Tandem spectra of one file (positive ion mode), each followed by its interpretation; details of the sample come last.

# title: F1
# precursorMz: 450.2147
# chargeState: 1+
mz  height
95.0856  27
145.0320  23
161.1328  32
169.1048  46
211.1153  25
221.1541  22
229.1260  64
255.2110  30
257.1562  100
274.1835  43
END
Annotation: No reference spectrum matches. Formula candidates: C20H36NO8S+ (score 0.13, explains 92%). Precursor loses C6H8O6 to 274.1835. Fragments with one fitting formula: 161.1328 C12H17+, 95.0856 C7H11+. Eluted at 216 s.

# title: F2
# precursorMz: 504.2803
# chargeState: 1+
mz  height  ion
60.0813  10  C3H10N+
69.0703  7  C5H9+
83.0858  6  C6H11+
85.0286  100  C4H5O2+
149.1327  5  C11H17+
167.1433  6  C11H19O+
269.1747  16  C15H25O4+
328.2484  81  C18H34NO4+
329.2513  5
504.2807  20  precursor
END
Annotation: Ion formula probably C24H42NO10+. A better scan would help confirm this. Estimated probability 0.78. Eluted at 216 s.

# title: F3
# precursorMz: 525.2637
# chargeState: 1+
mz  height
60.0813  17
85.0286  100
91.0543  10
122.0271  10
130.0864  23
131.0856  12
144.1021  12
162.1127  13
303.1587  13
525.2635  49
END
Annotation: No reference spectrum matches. Formula candidates: C26H41N2O7S+ (score 0.42, explains 100%). Fragments with one fitting formula: 162.1127 C7H16NO3+, 144.1021 C7H14NO2+, 131.0856 C10H11+, 130.0864 C6H12NO2+, 91.0543 C7H7+, 85.0286 C4H5O2+, 60.0813 C3H10N+. Eluted at 218 s.

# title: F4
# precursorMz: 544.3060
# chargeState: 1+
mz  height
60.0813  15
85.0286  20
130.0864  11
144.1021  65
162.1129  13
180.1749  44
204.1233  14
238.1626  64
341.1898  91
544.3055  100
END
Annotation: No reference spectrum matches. Formula candidates: C26H46N3O7S+ (score 0.14, explains 97%). Fragments with one fitting formula: 162.1129 C7H16NO3+, 144.1021 C7H14NO2+, 130.0864 C6H12NO2+, 85.0286 C4H5O2+, 60.0813 C3H10N+. Eluted at 218 s.

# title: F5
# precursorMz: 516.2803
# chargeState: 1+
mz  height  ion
58.0657  51  C3H8N+
59.0735  68
60.0813  11  C3H10N+
81.0701  9  C6H9+
85.0286  87  C4H5O2+
95.0856  13  C7H11+
144.1020  9  C7H14NO2+
281.1744  12  C16H25O4+
340.2487  100  C19H34NO4+
516.2766  21  precursor
END
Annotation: Ion formula probably C25H42NO10+. Estimated probability 0.63. Eluted at 218 s.

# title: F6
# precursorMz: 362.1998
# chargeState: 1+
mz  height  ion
81.0701  8  C6H9+
85.0286  15  C4H5O2+
97.0107  15  C5H5S+
111.0264  25  C6H7S+
140.1435  8  C9H18N+
194.1904  15  C13H24N+
209.1361  56  C13H21S+
240.1960  32  C14H26NO2+
255.1414  12  C14H23O2S+
344.1895  100  C17H30NO4S+ (H2O lost)
END
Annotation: Ion C17H32NO5S+, likely [M+H]+ of C17H31NO5S; structure open. Estimated probability 0.86. Eluted at 219 s.

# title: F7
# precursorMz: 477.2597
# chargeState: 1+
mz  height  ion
146.0601  9  C9H8NO+
147.0553  10  C8H7N2O+
212.0709  14  C13H10NO2+
284.2006  16  C19H26NO+
285.1960  40  C18H25N2O+
292.1692  11
310.1796  21  C20H24NO2+
327.2067  17  C20H27N2O2+
328.1894  12  C17H28O6+•
345.2178  100  C20H29N2O3+
END
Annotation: Ion C25H37N2O7+, likely [M+H]+ of C25H36N2O7; structure open. Estimated probability 0.86. Eluted at 220 s.

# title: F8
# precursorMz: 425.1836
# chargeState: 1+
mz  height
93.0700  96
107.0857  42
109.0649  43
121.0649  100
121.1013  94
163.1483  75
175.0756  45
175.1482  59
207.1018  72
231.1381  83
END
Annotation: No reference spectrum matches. Formula candidates: C20H30N2O6P+ (score 0.57, explains 100%). If right, neutral C20H29N2O6P, [M+H]+. If C20H30N2O6P+: fragment formulas: 231.1381 C15H19O2+, 207.1018 C12H15O3+, 175.1482 C13H19+, 175.0756 C11H11O2+, 163.1483 C12H19+, 121.1013 C9H13+, 121.0649 C8H9O+, 109.0649 C7H9O+, 107.0857 C8H11+, 93.0700 C7H9+. Eluted at 220 s.

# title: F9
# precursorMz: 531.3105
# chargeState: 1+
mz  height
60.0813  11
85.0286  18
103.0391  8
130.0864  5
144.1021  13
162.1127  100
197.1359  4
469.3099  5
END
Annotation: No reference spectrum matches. Formula candidates: C26H47N2O7S+ (score 0.71, explains 97%). If C26H47N2O7S+: main product ions: 469.3099 C25H45N2O4S+, 197.1359 C12H21S+, 162.1127 C7H16NO3+, 144.1021 C7H14NO2+, 130.0864 C6H12NO2+, 103.0391 C4H7O3+, 85.0286 C4H5O2+, 60.0813 C3H10N+. Eluted at 221 s.

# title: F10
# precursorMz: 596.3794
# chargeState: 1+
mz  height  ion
84.0446  12  C4H6NO+
98.0602  5  C5H8NO+
126.0551  56  C6H8NO2+
138.0551  100  C7H8NO2+
144.0657  20  C6H10NO3+
168.0658  40  C8H10NO3+
186.0763  38  C8H12NO4+
204.0870  94  C8H14NO5+
357.2793  5  C24H37O2+
END
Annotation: [M+H]+ of C32H53NO9; a weak lead is CC(=O)NC1C(OC2CC3C4CCC(C(C)CCC(=O)O)C4(C)CCC3C3(C)CCC(O)CC23)OC(CO)C(O)C1O or something close to it. Class: Steroids and steroid derivatives. Estimated probability 0.52. Eluted at 222 s.
Structure candidates for C32H53NO9 [M+H]+, most likely first: CC(=O)NC1C(OC2CC3C4CCC(C(C)CCC(=O)O)C4(C)CCC3C3(C)CCC(O)CC23)OC(CO)C(O)C1O, p=0.11; CC(=O)NC1C(OC2CCC3(C)C(C2)CC(O)C2C3CCC3(C)C(C(C)CCC(=O)O)CCC23)OC(CO)C(O)C1O, p=0.08; CC(=O)NC1C(OC2CC3CC(O)CCC3(C)C3CCC4(C)C(C(C)CCC(=O)O)CCC4C23)OC(CO)C(O)C1O, p=0.05; CC(=O)NC1C(OC2CCC3(C)C(CCC4C3CC(O)C3(C)C(C(C)CCC(=O)O)CCC43)C2)OC(CO)C(O)C1O, p=0.05; CC(=O)NC1C(OC2CCC3(C)C(C2)C(O)CC2C4CCC(C(C)CCC(=O)O)C4(C)CCC23)OC(CO)C(O)C1O, p=0.04; not listed, p=0.67

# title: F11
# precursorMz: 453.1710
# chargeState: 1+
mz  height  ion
81.0702  16  C6H9+
85.0286  40  C4H5O2+
95.0856  14  C7H11+
137.1326  22  C10H17+
161.1329  13  C12H17+
199.0214  37  C6H8NaO6+
217.0323  55  C6H10NaO7+
259.1306  38  C14H20NaO3+
277.1410  100  C14H22NaO4+
453.1727  27  precursor
END
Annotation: Ion C20H30NaO10+, likely [M+Na]+ of C20H30O10; structure open. A better scan would help confirm this. Estimated probability 0.74. Eluted at 223 s.

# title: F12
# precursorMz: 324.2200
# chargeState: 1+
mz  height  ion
60.0813  19  C3H10N+
81.0701  8  C6H9+
85.0286  100  C4H5O2+
93.0700  8  C7H9+
99.0442  8  C5H7O2+
121.1013  23  C9H13+
135.1170  8  C10H15+
145.1013  5  C11H13+
163.1120  6  C11H15O+
324.2170  58  precursor
END
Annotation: Ion formula probably C18H30NO4+. Estimated probability 0.79. Eluted at 224 s.

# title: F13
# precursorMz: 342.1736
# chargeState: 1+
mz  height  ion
60.0813  4  C3H10N+
85.0286  100  C4H5O2+
181.0683  23  C10H13OS+
199.0788  50  C10H15O2S+
283.0996  30  C14H19O4S+ (C3H9N lost)
342.1737  32  precursor
END
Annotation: Ion formula probably C17H28NO4S+. Another ion of the same compound would help confirm this. Estimated probability 0.73. Eluted at 225 s.

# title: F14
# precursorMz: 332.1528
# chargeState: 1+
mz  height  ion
76.0218  10  C2H6NS+
107.0856  5  C8H11+
109.1013  17  C8H13+
118.0322  10  C4H8NOS+
122.0271  100  C3H8NO2S+
133.1012  8  C10H13+
146.0271  10  C5H8NO2S+
164.0378  46  C5H10NO3S+
END
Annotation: Ion C15H26NO5S+, likely [M+H]+ of C15H25NO5S; structure open. Class: Carboxylic acids and derivatives. Estimated probability 0.90. Eluted at 225 s.

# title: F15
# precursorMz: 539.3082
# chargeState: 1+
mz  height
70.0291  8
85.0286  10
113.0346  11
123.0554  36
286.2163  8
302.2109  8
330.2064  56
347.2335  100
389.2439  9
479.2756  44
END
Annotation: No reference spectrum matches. Formula candidates: C26H43N4O8+ (score 0.17, explains 100%). Fragments with one fitting formula: 123.0554 C6H7N2O+, 113.0346 C4H5N2O2+, 85.0286 C4H5O2+, 70.0291 C3H4NO+. Eluted at 225 s.

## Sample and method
Sample origin: Homo sapiens
Instrument: Q Exactive
Method: C18 positive ESI, Q Exactive
Material: urine
Clinical group: healthy
Extract: methanol
Title: Amerindians UrbanizationGradient
Keywords: feces, urine, skin, urban
Repository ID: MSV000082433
